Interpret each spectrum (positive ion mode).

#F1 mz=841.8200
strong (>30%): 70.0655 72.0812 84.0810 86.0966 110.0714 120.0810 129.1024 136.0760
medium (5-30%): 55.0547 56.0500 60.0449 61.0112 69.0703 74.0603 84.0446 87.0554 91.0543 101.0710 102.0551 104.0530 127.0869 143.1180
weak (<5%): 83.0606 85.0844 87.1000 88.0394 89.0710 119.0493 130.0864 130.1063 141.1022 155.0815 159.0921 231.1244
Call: Fragments with one fitting formula: 143.1180 C7H15N2O+, 136.0760 C8H10NO+, 129.1024 C6H13N2O+, 127.0869 C6H11N2O+, 120.0810 C8H10N+, 110.0714 C5H8N3+, 102.0551 C4H8NO2+, 101.0710 C4H9N2O+, 91.0543 C7H7+, 87.0554 C3H7N2O+, 86.0966 C5H12N+, 84.0810 C5H10N+, 84.0446 C4H6NO+, 74.0603 C3H8NO+, 72.0812 C4H10N+, 70.0655 C4H8N+, 69.0703 C5H9+, 60.0449 C2H6NO+, 56.0500 C3H6N+, 55.0547 C4H7+. Possible markers: 136.0760 (tyrosine immonium), 120.0810 (phenylalanine immonium), 110.0714 (histidine immonium). Retention time: 258 s.

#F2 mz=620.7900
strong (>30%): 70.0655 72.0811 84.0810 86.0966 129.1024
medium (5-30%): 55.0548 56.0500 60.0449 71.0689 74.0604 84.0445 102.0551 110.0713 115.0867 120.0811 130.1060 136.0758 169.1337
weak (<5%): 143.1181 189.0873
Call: Fragments with one fitting formula: 169.1337 C9H17N2O+, 136.0758 C8H10NO+, 129.1024 C6H13N2O+, 120.0811 C8H10N+, 115.0867 C5H11N2O+, 110.0713 C5H8N3+, 102.0551 C4H8NO2+, 86.0966 C5H12N+, 84.0810 C5H10N+, 84.0445 C4H6NO+, 74.0604 C3H8NO+, 72.0811 C4H10N+, 70.0655 C4H8N+, 60.0449 C2H6NO+, 56.0500 C3H6N+, 55.0548 C4H7+. Possible markers: 136.0758 (tyrosine immonium), 120.0811 (phenylalanine immonium), 86.0966 (leucine or isoleucine immonium). Retention time: 243 s.

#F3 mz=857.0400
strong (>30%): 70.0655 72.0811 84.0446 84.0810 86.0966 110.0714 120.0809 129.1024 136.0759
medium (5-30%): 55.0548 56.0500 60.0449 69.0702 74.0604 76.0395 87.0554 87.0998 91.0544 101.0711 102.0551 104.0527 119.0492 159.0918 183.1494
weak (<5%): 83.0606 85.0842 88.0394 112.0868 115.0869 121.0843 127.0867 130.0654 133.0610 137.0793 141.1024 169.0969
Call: Fragments with one fitting formula: 159.0918 C10H11N2+, 136.0759 C8H10NO+, 129.1024 C6H13N2O+, 120.0809 C8H10N+, 110.0714 C5H8N3+, 102.0551 C4H8NO2+, 101.0711 C4H9N2O+, 91.0544 C7H7+, 87.0554 C3H7N2O+, 86.0966 C5H12N+, 84.0810 C5H10N+, 84.0446 C4H6NO+, 76.0395 C2H6NO2+, 74.0604 C3H8NO+, 72.0811 C4H10N+, 70.0655 C4H8N+, 69.0702 C5H9+, 60.0449 C2H6NO+, 56.0500 C3H6N+, 55.0548 C4H7+. Possible markers: 136.0759 (tyrosine immonium), 120.0809 (phenylalanine immonium), 110.0714 (histidine immonium). Retention time: 270 s.

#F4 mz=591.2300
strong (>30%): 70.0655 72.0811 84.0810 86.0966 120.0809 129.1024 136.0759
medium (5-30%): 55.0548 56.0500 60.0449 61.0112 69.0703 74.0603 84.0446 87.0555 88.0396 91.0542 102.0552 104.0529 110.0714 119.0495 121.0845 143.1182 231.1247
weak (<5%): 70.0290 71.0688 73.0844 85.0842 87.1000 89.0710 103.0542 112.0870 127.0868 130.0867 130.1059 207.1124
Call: Tentative formulas, best first: C27H35N4O11+ (93% of fragment height). Fragments with one fitting formula: 143.1182 C7H15N2O+, 136.0759 C8H10NO+, 129.1024 C6H13N2O+, 120.0809 C8H10N+, 110.0714 C5H8N3+, 102.0552 C4H8NO2+, 91.0542 C7H7+, 88.0396 C3H6NO2+, 87.0555 C3H7N2O+, 86.0966 C5H12N+, 84.0810 C5H10N+, 84.0446 C4H6NO+, 74.0603 C3H8NO+, 72.0811 C4H10N+, 70.0655 C4H8N+, 69.0703 C5H9+, 60.0449 C2H6NO+, 56.0500 C3H6N+, 55.0548 C4H7+. Possible markers: 136.0759 (tyrosine immonium), 120.0809 (phenylalanine immonium), 110.0714 (histidine immonium). Retention time: 259 s.

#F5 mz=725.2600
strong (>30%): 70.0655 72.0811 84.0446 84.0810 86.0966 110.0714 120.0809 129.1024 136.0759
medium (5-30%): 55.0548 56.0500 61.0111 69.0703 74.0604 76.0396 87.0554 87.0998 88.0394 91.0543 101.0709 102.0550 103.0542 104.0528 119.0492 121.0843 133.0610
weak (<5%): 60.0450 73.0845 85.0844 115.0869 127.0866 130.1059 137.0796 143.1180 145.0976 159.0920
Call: Fragments with one fitting formula: 136.0759 C8H10NO+, 129.1024 C6H13N2O+, 120.0809 C8H10N+, 110.0714 C5H8N3+, 103.0542 C8H7+, 102.0550 C4H8NO2+, 101.0709 C4H9N2O+, 91.0543 C7H7+, 88.0394 C3H6NO2+, 87.0554 C3H7N2O+, 86.0966 C5H12N+, 84.0810 C5H10N+, 84.0446 C4H6NO+, 76.0396 C2H6NO2+, 74.0604 C3H8NO+, 72.0811 C4H10N+, 70.0655 C4H8N+, 69.0703 C5H9+, 56.0500 C3H6N+, 55.0548 C4H7+. Possible markers: 136.0759 (tyrosine immonium), 120.0809 (phenylalanine immonium), 110.0714 (histidine immonium). Retention time: 273 s.

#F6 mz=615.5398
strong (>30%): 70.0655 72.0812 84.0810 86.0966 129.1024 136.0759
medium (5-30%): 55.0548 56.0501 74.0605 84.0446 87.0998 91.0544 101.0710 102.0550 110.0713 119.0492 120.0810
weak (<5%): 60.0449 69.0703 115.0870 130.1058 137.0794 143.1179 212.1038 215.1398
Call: Fragments with one fitting formula: 136.0759 C8H10NO+, 129.1024 C6H13N2O+, 120.0810 C8H10N+, 110.0713 C5H8N3+, 102.0550 C4H8NO2+, 101.0710 C4H9N2O+, 91.0544 C7H7+, 86.0966 C5H12N+, 84.0810 C5H10N+, 84.0446 C4H6NO+, 74.0605 C3H8NO+, 72.0812 C4H10N+, 70.0655 C4H8N+, 56.0501 C3H6N+, 55.0548 C4H7+. Possible markers: 136.0759 (tyrosine immonium), 86.0966 (leucine or isoleucine immonium), 84.0810 (lysine or pipecolate immonium). Retention time: 268 s.

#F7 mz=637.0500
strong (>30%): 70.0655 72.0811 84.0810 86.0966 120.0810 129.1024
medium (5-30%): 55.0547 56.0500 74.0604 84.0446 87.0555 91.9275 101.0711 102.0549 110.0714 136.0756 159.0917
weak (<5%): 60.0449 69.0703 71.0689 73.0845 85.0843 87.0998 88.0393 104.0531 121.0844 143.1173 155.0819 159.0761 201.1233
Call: Fragments with one fitting formula: 159.0917 C10H11N2+, 129.1024 C6H13N2O+, 120.0810 C8H10N+, 110.0714 C5H8N3+, 102.0549 C4H8NO2+, 101.0711 C4H9N2O+, 87.0555 C3H7N2O+, 86.0966 C5H12N+, 84.0810 C5H10N+, 84.0446 C4H6NO+, 74.0604 C3H8NO+, 72.0811 C4H10N+, 70.0655 C4H8N+, 56.0500 C3H6N+, 55.0547 C4H7+. Possible markers: 120.0810 (phenylalanine immonium), 110.0714 (histidine immonium), 86.0966 (leucine or isoleucine immonium). Retention time: 221 s.

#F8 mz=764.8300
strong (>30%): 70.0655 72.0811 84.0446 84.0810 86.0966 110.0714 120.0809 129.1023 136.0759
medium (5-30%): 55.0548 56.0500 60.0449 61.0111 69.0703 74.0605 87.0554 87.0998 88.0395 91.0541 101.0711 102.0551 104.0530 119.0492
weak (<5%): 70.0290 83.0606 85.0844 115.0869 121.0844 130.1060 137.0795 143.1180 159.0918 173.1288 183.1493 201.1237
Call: Fragments with one fitting formula: 136.0759 C8H10NO+, 129.1023 C6H13N2O+, 120.0809 C8H10N+, 110.0714 C5H8N3+, 102.0551 C4H8NO2+, 101.0711 C4H9N2O+, 91.0541 C7H7+, 88.0395 C3H6NO2+, 87.0554 C3H7N2O+, 86.0966 C5H12N+, 84.0810 C5H10N+, 84.0446 C4H6NO+, 74.0605 C3H8NO+, 72.0811 C4H10N+, 70.0655 C4H8N+, 69.0703 C5H9+, 60.0449 C2H6NO+, 56.0500 C3H6N+, 55.0548 C4H7+. Possible markers: 136.0759 (tyrosine immonium), 120.0809 (phenylalanine immonium), 110.0714 (histidine immonium). Retention time: 269 s.

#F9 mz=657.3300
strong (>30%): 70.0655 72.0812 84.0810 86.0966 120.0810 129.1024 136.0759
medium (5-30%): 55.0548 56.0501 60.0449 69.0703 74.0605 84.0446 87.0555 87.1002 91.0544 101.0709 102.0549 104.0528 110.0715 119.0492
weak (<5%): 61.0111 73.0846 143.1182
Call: Tentative formulas, best first: C25H49N6O14+ (94% of fragment height). Fragments with one fitting formula: 136.0759 C8H10NO+, 129.1024 C6H13N2O+, 120.0810 C8H10N+, 110.0715 C5H8N3+, 102.0549 C4H8NO2+, 101.0709 C4H9N2O+, 91.0544 C7H7+, 87.0555 C3H7N2O+, 86.0966 C5H12N+, 84.0810 C5H10N+, 84.0446 C4H6NO+, 74.0605 C3H8NO+, 72.0812 C4H10N+, 70.0655 C4H8N+, 69.0703 C5H9+, 60.0449 C2H6NO+, 56.0501 C3H6N+, 55.0548 C4H7+. Possible markers: 136.0759 (tyrosine immonium), 120.0810 (phenylalanine immonium), 110.0715 (histidine immonium). Retention time: 275 s.

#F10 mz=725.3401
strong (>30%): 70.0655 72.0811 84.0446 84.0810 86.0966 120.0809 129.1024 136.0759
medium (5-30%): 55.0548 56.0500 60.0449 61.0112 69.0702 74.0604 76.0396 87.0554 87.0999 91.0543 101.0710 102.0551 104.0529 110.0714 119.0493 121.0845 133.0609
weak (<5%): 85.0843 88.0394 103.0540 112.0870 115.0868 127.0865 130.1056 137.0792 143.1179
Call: Tentative formulas, best first: C37H49N4O11+ (97% of fragment height). Fragments with one fitting formula: 136.0759 C8H10NO+, 129.1024 C6H13N2O+, 120.0809 C8H10N+, 110.0714 C5H8N3+, 102.0551 C4H8NO2+, 101.0710 C4H9N2O+, 91.0543 C7H7+, 87.0554 C3H7N2O+, 86.0966 C5H12N+, 84.0810 C5H10N+, 84.0446 C4H6NO+, 76.0396 C2H6NO2+, 74.0604 C3H8NO+, 72.0811 C4H10N+, 70.0655 C4H8N+, 69.0702 C5H9+, 60.0449 C2H6NO+, 56.0500 C3H6N+, 55.0548 C4H7+. Possible markers: 136.0759 (tyrosine immonium), 120.0809 (phenylalanine immonium), 110.0714 (histidine immonium). Retention time: 270 s.

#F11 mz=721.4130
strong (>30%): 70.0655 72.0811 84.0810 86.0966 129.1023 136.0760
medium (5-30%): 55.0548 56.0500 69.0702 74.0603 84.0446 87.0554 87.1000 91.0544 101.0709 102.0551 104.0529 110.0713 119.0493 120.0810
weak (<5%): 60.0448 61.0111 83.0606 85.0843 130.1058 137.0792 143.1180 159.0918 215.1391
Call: Tentative formulas, best first: C35H57N6O10+ (95% of fragment height). Fragments with one fitting formula: 136.0760 C8H10NO+, 129.1023 C6H13N2O+, 120.0810 C8H10N+, 110.0713 C5H8N3+, 102.0551 C4H8NO2+, 101.0709 C4H9N2O+, 91.0544 C7H7+, 87.0554 C3H7N2O+, 86.0966 C5H12N+, 84.0810 C5H10N+, 84.0446 C4H6NO+, 74.0603 C3H8NO+, 72.0811 C4H10N+, 70.0655 C4H8N+, 69.0702 C5H9+, 56.0500 C3H6N+, 55.0548 C4H7+. Possible markers: 136.0760 (tyrosine immonium), 120.0810 (phenylalanine immonium), 110.0713 (histidine immonium). Retention time: 260 s.

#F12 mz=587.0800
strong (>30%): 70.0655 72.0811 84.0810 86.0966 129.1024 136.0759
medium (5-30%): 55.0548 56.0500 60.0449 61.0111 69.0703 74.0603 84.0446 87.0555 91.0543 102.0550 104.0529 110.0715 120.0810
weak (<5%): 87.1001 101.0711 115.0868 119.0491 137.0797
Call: Fragments with one fitting formula: 136.0759 C8H10NO+, 129.1024 C6H13N2O+, 120.0810 C8H10N+, 110.0715 C5H8N3+, 102.0550 C4H8NO2+, 91.0543 C7H7+, 87.0555 C3H7N2O+, 86.0966 C5H12N+, 84.0810 C5H10N+, 84.0446 C4H6NO+, 74.0603 C3H8NO+, 72.0811 C4H10N+, 70.0655 C4H8N+, 69.0703 C5H9+, 60.0449 C2H6NO+, 56.0500 C3H6N+, 55.0548 C4H7+. Possible markers: 136.0759 (tyrosine immonium), 120.0810 (phenylalanine immonium), 110.0715 (histidine immonium). Retention time: 260 s.

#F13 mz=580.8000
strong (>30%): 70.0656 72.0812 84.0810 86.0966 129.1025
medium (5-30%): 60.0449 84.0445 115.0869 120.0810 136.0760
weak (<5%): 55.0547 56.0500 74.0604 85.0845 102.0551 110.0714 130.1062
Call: Fragments with one fitting formula: 136.0760 C8H10NO+, 129.1025 C6H13N2O+, 120.0810 C8H10N+, 115.0869 C5H11N2O+, 86.0966 C5H12N+, 84.0810 C5H10N+, 84.0445 C4H6NO+, 72.0812 C4H10N+, 70.0656 C4H8N+, 60.0449 C2H6NO+. Possible markers: 136.0760 (tyrosine immonium), 120.0810 (phenylalanine immonium), 86.0966 (leucine or isoleucine immonium). Retention time: 241 s.

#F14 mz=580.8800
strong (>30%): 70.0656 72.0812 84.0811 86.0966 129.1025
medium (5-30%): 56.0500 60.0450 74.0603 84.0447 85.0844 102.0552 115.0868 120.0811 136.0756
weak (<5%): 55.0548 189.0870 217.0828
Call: Fragments with one fitting formula: 136.0756 C8H10NO+, 129.1025 C6H13N2O+, 120.0811 C8H10N+, 115.0868 C5H11N2O+, 102.0552 C4H8NO2+, 86.0966 C5H12N+, 84.0811 C5H10N+, 84.0447 C4H6NO+, 74.0603 C3H8NO+, 72.0812 C4H10N+, 70.0656 C4H8N+, 60.0450 C2H6NO+, 56.0500 C3H6N+. Possible markers: 136.0756 (tyrosine immonium), 120.0811 (phenylalanine immonium), 86.0966 (leucine or isoleucine immonium). Retention time: 239 s.

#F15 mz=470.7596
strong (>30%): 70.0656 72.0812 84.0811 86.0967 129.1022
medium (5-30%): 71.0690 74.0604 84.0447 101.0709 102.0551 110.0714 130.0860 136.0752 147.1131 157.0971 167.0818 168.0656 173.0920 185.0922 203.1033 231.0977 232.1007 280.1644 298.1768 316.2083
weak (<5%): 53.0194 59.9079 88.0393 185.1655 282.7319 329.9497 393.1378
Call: Fragments with one fitting formula: 173.0920 C7H13N2O3+, 168.0656 C8H10NO3+, 167.0818 C8H11N2O2+, 147.1131 C6H15N2O2+, 129.1022 C6H13N2O+, 110.0714 C5H8N3+, 102.0551 C4H8NO2+, 101.0709 C4H9N2O+, 86.0967 C5H12N+, 84.0811 C5H10N+, 84.0447 C4H6NO+, 74.0604 C3H8NO+, 72.0812 C4H10N+, 70.0656 C4H8N+. Possible markers: 86.0967 (leucine or isoleucine immonium), 84.0811 (lysine or pipecolate immonium), 84.0447 (glutamate or glutamine fragment). Retention time: 129 s.

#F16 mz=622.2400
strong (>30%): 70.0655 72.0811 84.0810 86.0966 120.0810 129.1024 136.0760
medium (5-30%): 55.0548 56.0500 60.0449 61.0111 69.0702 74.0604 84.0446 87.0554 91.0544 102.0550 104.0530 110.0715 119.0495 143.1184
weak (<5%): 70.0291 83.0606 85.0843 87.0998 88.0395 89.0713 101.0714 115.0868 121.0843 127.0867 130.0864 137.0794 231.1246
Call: Fragments with one fitting formula: 143.1184 C7H15N2O+, 136.0760 C8H10NO+, 129.1024 C6H13N2O+, 120.0810 C8H10N+, 110.0715 C5H8N3+, 102.0550 C4H8NO2+, 91.0544 C7H7+, 87.0554 C3H7N2O+, 86.0966 C5H12N+, 84.0810 C5H10N+, 84.0446 C4H6NO+, 74.0604 C3H8NO+, 72.0811 C4H10N+, 70.0655 C4H8N+, 69.0702 C5H9+, 60.0449 C2H6NO+, 56.0500 C3H6N+, 55.0548 C4H7+. Possible markers: 136.0760 (tyrosine immonium), 120.0810 (phenylalanine immonium), 110.0715 (histidine immonium). Retention time: 261 s.

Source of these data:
Sample origin: Mus musculus
MS platform: Q Exactive
Sample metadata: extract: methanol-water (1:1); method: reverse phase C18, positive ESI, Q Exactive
Project: ABX 3D Mouse Plates 1-16
